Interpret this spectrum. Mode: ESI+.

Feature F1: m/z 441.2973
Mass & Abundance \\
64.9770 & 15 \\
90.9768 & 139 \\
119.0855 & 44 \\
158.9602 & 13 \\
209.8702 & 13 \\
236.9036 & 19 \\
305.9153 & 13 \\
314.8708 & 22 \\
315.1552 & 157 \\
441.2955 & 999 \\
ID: Ion formula probably C26H42NaO4+. This spectrum alone may not be enough to confirm it. Confidence 0.53.
Peak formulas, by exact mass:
  119.0855 = C9H11+
  315.1552 = C17H24NaO4+
  441.2955 = precursor
Ranked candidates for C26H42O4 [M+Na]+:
  Diisononyl phthalate, CC(C)CCCCCCOC(=O)c1ccccc1C(=O)OCCCCCCC(C)C 0.33
  none of these 0.67

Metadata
Organism: Homo sapiens
Mass spectrometer: 6545 Q-TOF LC/MS
Project: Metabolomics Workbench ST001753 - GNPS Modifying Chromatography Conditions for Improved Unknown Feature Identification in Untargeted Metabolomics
Keywords: GNPS
